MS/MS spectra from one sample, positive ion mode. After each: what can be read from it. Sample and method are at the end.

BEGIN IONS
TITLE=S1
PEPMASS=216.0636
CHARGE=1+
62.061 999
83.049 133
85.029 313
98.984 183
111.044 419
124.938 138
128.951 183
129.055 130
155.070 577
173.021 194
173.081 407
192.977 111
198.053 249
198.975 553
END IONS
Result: Likely glycerol-3-phosphoethanolamine, NCCOP(=O)(O)OCC(O)CO (C5H14NO6P, [M+H]+). A better scan would help confirm this. It comes off at 0.4 min.
Annotated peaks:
- 62.061 = C2H8NO+
- 83.049 = C5H7O+
- 85.029 = C4H5O2+
- 98.984 = H4O4P+
- 173.021 = C3H10O6P+
- 198.053 = C5H13NO5P+
Possible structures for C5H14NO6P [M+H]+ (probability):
- glycerol-3-phosphoethanolamine, NCCOP(=O)(O)OCC(O)CO: 82%
- none of these: 18%

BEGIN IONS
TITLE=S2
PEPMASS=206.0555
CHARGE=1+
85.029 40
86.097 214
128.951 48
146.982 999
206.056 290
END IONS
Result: Likely Phosphocholine, C[N+](C)(C)CCOP(=O)([O-])O (C5H14NO4P, [M+Na]+). Class: Organic phosphoric acids and derivatives. It comes off at 0.4 min.
Annotated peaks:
- 86.097 = C5H12N+
- 146.982 = C2H5NaO4P+
- 206.056 = precursor
Possible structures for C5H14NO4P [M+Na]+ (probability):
- Phosphocholine, C[N+](C)(C)CCOP(=O)([O-])O: 88%
- none of these: 12%

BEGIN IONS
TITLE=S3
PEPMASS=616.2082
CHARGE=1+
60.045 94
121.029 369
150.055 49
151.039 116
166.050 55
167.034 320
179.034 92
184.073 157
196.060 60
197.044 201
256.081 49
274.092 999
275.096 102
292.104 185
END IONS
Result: [M+H-H2O]+ of C23H39NO19; a weak lead is CC(=O)NC1C(O)CC(OC2C(O)C(CO)OC(OC3C(O)C(O)OC(CO)C3O)C2O)(C(=O)O)OC1C(O)C(O)CO or something close to it. It comes off at 0.4 min.
Annotated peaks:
- 60.045 = C2H6NO+
- 121.029 = C7H5O2+
- 150.055 = C8H8NO2+
- 151.039 = C8H7O3+
- 166.050 = C8H8NO3+
- 167.034 = C8H7O4+
- 179.034 = C9H7O4+
- 184.073 = C9H12O4+•
- 196.060 = C9H10NO4+
- 197.044 = C9H9O5+
- 256.081 = C11H14NO6+
- 274.092 = C11H16NO7+
- 292.104 = C11H18NO8+
Possible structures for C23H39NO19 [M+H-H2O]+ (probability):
- Glycan 3'-Sialyllactose, CC(=O)NC1C(O)CC(OC2C(O)C(CO)OC(OC3C(CO)OC(O)C(O)C3O)C2O)(C(=O)O)OC1C(O)C(O)CO: 30%
- CC(=O)NC1C(O)CC(OC2C(O)C(CO)OC(OC3C(O)C(O)OC(CO)C3O)C2O)(C(=O)O)OC1C(O)C(O)CO: 8%
- Glycan 6'-Sialyllactose, CC(=O)NC1C(O)CC(OCC2OC(OC3C(CO)OC(O)C(O)C3O)C(O)C(O)C2O)(C(=O)O)OC1C(O)C(O)CO: 5%
- CC(=O)NC1C(O)CC(OCC2OC(O)C(O)C(O)C2OC2OC(CO)C(O)C(O)C2O)(C(=O)O)OC1C(O)C(O)CO: 4%
- CC(=O)NC1C(O)CC(OCC2OC(OC(C(O)CO)C(O)C(O)C=O)C(O)C(O)C2O)(C(=O)O)OC1C(O)C(O)CO: 4%
- none of these: 49%

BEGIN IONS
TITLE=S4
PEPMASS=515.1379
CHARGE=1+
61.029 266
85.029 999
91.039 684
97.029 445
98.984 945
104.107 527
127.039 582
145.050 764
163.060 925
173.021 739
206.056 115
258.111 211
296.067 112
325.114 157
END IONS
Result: Small ions: 163.060 C6H11O5+, 145.050 C6H9O4+, 127.039 C6H7O3+, 104.107 C5H14NO+, 97.029 C5H5O2+, 91.039 C3H7O3+, 85.029 C4H5O2+, 61.029 C2H5O2+. It comes off at 0.4 min.

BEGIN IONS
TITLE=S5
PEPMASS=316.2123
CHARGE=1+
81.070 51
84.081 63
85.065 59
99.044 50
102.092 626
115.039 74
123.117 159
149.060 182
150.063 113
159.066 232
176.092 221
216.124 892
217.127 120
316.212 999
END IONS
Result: [M+H]+ of C16H29NO5; best candidate, uncertain: COC(=O)CCC(=O)OCCN1C(C)(C)CC(O)CC1(C)C. It comes off at 0.4 min.
Annotated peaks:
- 81.070 = C6H9+
- 84.081 = C5H10N+
- 85.065 = C5H9O+
- 99.044 = C5H7O2+
- 102.092 = C5H12NO+
- 115.039 = C5H7O3+
- 123.117 = C9H15+
- 149.060 = C9H9O2+
- 159.066 = C7H11O4+
- 176.092 = C7H14NO4+
- 216.124 = C10H18NO4+
- 316.212 = precursor
Possible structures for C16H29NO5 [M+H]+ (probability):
- COC(=O)CCC(=O)OCCN1C(C)(C)CC(O)CC1(C)C: 53%
- C=C(CC(=O)OC)OOCCN1C(C)(C)CC(O)CC1(C)C: 6%
- COC(=O)CCC(=O)OCCN1C(C)(C)CCC(O)C1(C)C: 3%
- none of these: 38%

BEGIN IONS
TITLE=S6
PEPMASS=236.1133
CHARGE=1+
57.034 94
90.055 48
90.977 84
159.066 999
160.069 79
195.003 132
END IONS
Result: [M+NH4]+ of C9H14O6; best candidate, uncertain: triacetin, CC(=O)OCC(COC(C)=O)OC(C)=O. It comes off at 0.4 min.
Annotated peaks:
- 57.034 = C3H5O+
- 159.066 = C7H11O4+
Possible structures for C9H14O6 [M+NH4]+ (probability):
- triacetin, CC(=O)OCC(COC(C)=O)OC(C)=O: 63%
- none of these: 37%

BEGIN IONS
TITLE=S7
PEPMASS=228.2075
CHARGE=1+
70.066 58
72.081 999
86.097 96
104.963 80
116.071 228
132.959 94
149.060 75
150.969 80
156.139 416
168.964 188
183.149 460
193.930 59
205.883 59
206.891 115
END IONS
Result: Tentative composition C12H26N3O+. A better scan would help confirm this. It comes off at 0.4 min.
Annotated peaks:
- 70.066 = C4H8N+
- 72.081 = C4H10N+
- 86.097 = C5H12N+
- 156.139 = C9H18NO+
- 183.149 = C10H19N2O+

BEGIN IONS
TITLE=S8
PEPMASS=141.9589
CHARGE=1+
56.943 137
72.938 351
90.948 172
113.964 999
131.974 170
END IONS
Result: Reads as inorganic or metal-containing ion. It comes off at 0.4 min.

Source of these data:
Sample origin: Mus musculus
Mass spectrometer: Q Exactive
Preparation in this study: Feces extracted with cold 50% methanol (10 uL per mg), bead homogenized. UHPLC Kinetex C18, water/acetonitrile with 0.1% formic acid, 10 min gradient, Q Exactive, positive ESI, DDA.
Method: C18 positive mode DDA Q Exactive
Title: Maternal Infant Mouse Antibiotics
